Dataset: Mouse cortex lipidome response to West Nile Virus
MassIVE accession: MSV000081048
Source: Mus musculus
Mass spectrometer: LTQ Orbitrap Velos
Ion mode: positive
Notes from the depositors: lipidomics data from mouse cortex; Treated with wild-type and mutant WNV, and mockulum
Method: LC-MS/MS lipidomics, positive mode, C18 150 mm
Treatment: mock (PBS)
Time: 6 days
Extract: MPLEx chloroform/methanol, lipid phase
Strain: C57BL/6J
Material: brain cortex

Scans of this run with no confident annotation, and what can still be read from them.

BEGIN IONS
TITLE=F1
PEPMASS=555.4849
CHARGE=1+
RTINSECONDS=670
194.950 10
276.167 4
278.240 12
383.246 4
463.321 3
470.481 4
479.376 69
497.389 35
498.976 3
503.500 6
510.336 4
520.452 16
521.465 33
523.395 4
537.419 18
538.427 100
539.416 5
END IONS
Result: Tentative composition C36H63N2O2+. Another ion of the same compound would help confirm this. Some main peaks are unassigned, so the spectrum may be mixed.

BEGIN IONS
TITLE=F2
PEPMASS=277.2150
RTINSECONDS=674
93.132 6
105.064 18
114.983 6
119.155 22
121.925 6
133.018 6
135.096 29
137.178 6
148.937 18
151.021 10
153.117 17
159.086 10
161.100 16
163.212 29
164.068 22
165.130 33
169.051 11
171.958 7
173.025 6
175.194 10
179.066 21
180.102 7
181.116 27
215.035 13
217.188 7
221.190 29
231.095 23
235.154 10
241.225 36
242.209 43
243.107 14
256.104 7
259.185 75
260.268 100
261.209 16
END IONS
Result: Ion formula C18H29O2+; adduct and structure open. A better scan would help confirm this. Some main peaks are unassigned, so the spectrum may be mixed.

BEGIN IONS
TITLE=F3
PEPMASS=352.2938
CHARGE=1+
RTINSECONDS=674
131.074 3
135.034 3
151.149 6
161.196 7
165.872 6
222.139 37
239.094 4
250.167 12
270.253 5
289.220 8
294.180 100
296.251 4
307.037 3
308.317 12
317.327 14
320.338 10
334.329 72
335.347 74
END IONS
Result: Tentative composition C20H38N3O2+. A better scan would help confirm this. Some main peaks are unassigned, so the spectrum may be mixed.

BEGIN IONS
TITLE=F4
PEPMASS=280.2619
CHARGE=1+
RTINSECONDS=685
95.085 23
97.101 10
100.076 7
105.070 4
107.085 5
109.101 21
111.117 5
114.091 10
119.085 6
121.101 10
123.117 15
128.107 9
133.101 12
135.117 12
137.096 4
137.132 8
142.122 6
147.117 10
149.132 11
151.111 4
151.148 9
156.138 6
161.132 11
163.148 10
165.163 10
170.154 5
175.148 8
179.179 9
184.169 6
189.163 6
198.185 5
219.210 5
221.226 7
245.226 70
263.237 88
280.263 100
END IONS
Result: Ion C18H34NO+, likely [M+H]+ of C18H33NO; structure open. Confidence 0.88.
Fragment ions: 95.085: C7H11+ | 97.101: C7H13+ | 100.076: C5H10NO+ | 105.070: C8H9+ | 107.085: C8H11+ | 109.101: C8H13+ | 111.117: C8H15+ | 114.091: C6H12NO+ | 119.085: C9H11+ | 121.101: C9H13+ | 123.117: C9H15+ | 128.107: C7H14NO+ | 133.101: C10H13+ | 135.117: C10H15+ | 137.096: C9H13O+ | 137.132: C10H17+ | 142.122: C8H16NO+ | 147.117: C11H15+ | 149.132: C11H17+ | 151.111: C10H15O+ | 151.148: C11H19+ | 156.138: C9H18NO+ | 163.148: C12H19+ | 165.163: C12H21+ | 170.154: C10H20NO+ | 179.179: C13H23+ | 184.169: C11H22NO+ | 198.185: C12H24NO+ | 219.210: C16H27+ | 221.226: C16H29+ | 245.226: C18H29+ | 263.237: C18H31O+ | 280.263: precursor

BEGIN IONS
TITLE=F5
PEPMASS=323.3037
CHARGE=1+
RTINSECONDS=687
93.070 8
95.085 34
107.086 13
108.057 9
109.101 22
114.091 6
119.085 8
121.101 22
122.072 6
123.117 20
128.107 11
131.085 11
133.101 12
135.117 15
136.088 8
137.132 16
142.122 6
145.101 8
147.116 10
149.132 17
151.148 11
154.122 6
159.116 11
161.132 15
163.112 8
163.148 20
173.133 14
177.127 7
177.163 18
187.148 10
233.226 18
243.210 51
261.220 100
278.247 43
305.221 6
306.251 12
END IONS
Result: Losses from the precursor: C2H7N to 278.247. Low-mass fragments fit 163.148 C12H19+, 154.122 C9H16NO+, 151.148 C11H19+, 149.132 C11H17+, 142.122 C8H16NO+, 137.132 C10H17+, 135.117 C10H15+, 128.107 C7H14NO+, 123.117 C9H15+, 121.101 C9H13+, 119.085 C9H11+, 114.091 C6H12NO+, 109.101 C8H13+, 107.086 C8H11+, 95.085 C7H11+, 93.070 C7H9+. Candidate ion formulas, none certain: C20H39N2O+ (78% of fragment height). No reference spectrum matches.

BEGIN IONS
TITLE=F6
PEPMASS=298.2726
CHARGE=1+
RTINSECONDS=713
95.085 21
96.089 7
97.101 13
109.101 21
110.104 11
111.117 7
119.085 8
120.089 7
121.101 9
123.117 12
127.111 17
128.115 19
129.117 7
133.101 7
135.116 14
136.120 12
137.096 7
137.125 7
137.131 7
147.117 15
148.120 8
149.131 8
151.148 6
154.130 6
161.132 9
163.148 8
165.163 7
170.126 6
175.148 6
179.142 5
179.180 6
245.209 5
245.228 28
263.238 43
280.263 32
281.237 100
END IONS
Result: Tentative composition C18H36NO2+.

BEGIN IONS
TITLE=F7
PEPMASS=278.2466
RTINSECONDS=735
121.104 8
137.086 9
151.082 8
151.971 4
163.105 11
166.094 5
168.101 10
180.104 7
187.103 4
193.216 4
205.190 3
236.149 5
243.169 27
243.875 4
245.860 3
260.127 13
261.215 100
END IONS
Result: Ion formula C18H32NO+; adduct and structure open. A better scan would help confirm this. Some main peaks are unassigned, so the spectrum may be mixed.

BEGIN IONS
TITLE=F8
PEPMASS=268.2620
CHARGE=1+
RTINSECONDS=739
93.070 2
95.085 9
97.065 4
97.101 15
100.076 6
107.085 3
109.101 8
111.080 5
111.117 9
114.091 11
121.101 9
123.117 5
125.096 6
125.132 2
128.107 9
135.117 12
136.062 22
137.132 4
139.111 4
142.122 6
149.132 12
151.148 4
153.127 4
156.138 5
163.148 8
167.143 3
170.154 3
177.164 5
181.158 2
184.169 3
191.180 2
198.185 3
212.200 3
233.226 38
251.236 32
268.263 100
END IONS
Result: A weak lead: FA 17:1 amide, C17H33NO, [M+H]+. Confidence 0.61.
Fragment ions: 93.070: C7H9+ | 95.085: C7H11+ | 97.065: C6H9O+ | 97.101: C7H13+ | 100.076: C5H10NO+ | 107.085: C8H11+ | 109.101: C8H13+ | 111.080: C7H11O+ | 111.117: C8H15+ | 114.091: C6H12NO+ | 121.101: C9H13+ | 123.117: C9H15+ | 125.096: C8H13O+ | 125.132: C9H17+ | 128.107: C7H14NO+ | 135.117: C10H15+ | 137.132: C10H17+ | 139.111: C9H15O+ | 142.122: C8H16NO+ | 151.148: C11H19+ | 153.127: C10H17O+ | 156.138: C9H18NO+ | 167.143: C11H19O+ | 170.154: C10H20NO+ | 181.158: C12H21O+ | 184.169: C11H22NO+ | 191.180: C14H23+ | 198.185: C12H24NO+ | 212.200: C13H26NO+ | 233.226: C17H29+ | 251.236: C17H31O+ | 268.263: precursor

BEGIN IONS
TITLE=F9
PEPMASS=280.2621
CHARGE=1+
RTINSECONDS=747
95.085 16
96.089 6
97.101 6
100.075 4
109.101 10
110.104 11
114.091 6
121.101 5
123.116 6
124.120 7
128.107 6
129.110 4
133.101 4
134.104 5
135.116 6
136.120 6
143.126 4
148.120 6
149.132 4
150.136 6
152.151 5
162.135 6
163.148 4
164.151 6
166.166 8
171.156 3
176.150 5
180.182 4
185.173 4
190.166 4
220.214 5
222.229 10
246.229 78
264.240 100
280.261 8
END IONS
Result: Ion formula C18H34NO+; adduct and structure open. A better scan would help confirm this. Some main peaks are unassigned, so the spectrum may be mixed.

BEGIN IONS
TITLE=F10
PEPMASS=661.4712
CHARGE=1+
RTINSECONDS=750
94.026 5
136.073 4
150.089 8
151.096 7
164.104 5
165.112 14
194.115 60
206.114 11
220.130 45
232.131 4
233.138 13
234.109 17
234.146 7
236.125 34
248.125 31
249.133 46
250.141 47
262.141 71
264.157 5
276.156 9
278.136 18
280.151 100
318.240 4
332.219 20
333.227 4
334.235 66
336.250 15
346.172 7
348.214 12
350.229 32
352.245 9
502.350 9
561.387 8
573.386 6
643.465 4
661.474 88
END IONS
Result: Low-mass fragments fit 165.112 C7H17O4+, 151.096 C6H15O4+. Formula: undetermined. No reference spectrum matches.

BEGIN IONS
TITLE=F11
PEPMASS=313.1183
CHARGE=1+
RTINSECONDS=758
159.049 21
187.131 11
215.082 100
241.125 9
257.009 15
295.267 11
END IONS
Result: Candidate ion formulas, none certain: C15H22O5P+ (32% of fragment height). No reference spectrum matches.

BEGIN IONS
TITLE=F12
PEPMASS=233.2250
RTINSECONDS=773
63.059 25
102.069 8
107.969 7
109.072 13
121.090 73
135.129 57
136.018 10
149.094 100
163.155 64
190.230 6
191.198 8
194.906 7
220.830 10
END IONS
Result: Ion formula C17H29+; adduct and structure open. A better scan would help confirm this. Some main peaks are unassigned, so the spectrum may be mixed.

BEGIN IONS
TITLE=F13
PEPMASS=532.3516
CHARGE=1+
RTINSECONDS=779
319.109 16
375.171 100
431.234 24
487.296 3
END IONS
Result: Candidate ion formulas, none certain: C31H51NO4P+ (100% of fragment height). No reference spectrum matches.

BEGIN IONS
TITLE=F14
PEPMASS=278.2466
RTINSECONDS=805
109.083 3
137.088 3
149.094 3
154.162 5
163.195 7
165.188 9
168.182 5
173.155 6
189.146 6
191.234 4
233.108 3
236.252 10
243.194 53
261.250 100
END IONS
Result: Ion formula C18H32NO+; adduct and structure open. A better scan would help confirm this. Some main peaks are unassigned, so the spectrum may be mixed.

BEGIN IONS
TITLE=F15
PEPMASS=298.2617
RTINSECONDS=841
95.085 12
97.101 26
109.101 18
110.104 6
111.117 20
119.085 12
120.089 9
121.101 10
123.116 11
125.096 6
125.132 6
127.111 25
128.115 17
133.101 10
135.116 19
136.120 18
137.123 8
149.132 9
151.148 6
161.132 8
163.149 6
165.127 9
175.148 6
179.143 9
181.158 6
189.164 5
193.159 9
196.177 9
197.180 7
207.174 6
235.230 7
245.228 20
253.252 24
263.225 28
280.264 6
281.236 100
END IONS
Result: Losses from the precursor: NH3 to 281.236, H2O + NH3 to 263.225. Low-mass fragments fit 97.101 C7H13+, 95.085 C7H11+. Formula: undetermined. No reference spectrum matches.
